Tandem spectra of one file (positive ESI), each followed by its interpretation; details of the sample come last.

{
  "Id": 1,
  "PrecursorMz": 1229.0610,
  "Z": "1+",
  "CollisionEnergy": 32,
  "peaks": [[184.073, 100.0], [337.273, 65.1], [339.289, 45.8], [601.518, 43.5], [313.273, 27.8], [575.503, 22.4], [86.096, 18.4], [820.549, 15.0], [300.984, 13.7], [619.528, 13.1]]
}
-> By mass alone: 86.096 C5H12N+. RT = 9.0 min

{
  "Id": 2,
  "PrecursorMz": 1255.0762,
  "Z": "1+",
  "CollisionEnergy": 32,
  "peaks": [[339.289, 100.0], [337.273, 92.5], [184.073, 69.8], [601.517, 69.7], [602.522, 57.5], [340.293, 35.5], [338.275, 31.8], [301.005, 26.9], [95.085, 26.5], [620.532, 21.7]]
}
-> By mass alone: 95.085 C7H11+. RT = 9.0 min

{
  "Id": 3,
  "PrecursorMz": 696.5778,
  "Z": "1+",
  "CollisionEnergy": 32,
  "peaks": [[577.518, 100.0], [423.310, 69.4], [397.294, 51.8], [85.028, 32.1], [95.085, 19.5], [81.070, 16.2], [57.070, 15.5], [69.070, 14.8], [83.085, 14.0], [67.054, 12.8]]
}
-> Ion formula probably C41H78NO7+. RT = 9.1 min.
Fragment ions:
- 577.518 C37H69O4+
- 423.310 C25H43O5+
- 397.294 C23H41O5+
- 95.085 C7H11+
- 85.028 C4H5O2+
- 83.085 C6H11+
- 81.070 C6H9+
- 69.070 C5H9+
- 67.054 C5H7+
- 57.070 C4H9+

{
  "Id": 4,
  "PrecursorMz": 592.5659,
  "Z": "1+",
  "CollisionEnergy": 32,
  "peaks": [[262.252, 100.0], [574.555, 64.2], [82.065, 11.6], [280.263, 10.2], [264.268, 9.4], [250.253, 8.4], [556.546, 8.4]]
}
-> Tentatively the lipid Cer 38:2;O2 (C38H73NO3, [M+H]+). (p = 0.62). RT = 9.0 min.
Fragment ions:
- 574.555 C38H72NO2+ (loss of H2O)
- 556.546 C38H70NO+ (loss of 2 H2O)
- 280.263 C18H34NO+
- 264.268 C18H34N+
- 262.252 C18H32N+
- 250.253 C17H32N+
- 82.065 C5H8N+

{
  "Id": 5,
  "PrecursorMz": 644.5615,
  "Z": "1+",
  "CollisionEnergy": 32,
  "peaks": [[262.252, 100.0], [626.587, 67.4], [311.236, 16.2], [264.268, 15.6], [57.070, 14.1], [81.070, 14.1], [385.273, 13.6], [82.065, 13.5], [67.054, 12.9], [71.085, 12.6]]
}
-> Ion formula probably C41H74NO4+. (p = 0.72). RT = 9.0 min.
Fragment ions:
- 311.236 C22H31O+
- 264.268 C18H34N+
- 262.252 C18H32N+
- 81.070 C6H9+
- 71.085 C5H11+
- 67.054 C5H7+
- 57.070 C4H9+

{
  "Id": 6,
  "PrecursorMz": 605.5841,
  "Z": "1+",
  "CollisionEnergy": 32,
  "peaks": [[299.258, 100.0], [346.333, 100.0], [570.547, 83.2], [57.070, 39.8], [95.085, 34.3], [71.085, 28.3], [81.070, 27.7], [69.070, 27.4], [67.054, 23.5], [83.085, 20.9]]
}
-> Losses from the precursor: H2O + NH3 to 570.547. By mass alone: 95.085 C7H11+, 83.085 C6H11+, 81.070 C6H9+, 71.085 C5H11+, 69.070 C5H9+, 67.054 C5H7+, 57.070 C4H9+. RT = 9.0 min

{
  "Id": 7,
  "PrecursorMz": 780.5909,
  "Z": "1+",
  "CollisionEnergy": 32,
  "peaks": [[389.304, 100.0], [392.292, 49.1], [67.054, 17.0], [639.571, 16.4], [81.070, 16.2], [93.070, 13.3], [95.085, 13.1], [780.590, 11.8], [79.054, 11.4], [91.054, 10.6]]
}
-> Composition C45H83NO7P+; not identified further. This scan alone may not settle the call. (p = 0.98). RT = 9.0 min.
Fragment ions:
- 780.590 C45H83NO7P+ precursor
- 639.571 C43H75O3+
- 389.304 C25H41O3+
- 95.085 C7H11+
- 93.070 C7H9+
- 91.054 C7H7+
- 81.070 C6H9+
- 79.054 C6H7+
- 67.054 C5H7+

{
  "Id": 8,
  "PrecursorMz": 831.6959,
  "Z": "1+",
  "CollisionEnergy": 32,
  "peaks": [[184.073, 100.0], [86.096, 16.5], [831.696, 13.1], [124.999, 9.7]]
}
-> Ion formula probably C47H96N2O7P+. This ion alone may not settle the call. (p = 0.72). RT = 9.0 min.
Fragment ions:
- 831.696 C47H96N2O7P+ precursor
- 184.073 C5H15NO4P+
- 124.999 C2H6O4P+
- 86.096 C5H12N+

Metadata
Sample origin: Mus musculus
Mass spectrometer: Thermo Q Exactive HF hybrid Orbitrap
Sample: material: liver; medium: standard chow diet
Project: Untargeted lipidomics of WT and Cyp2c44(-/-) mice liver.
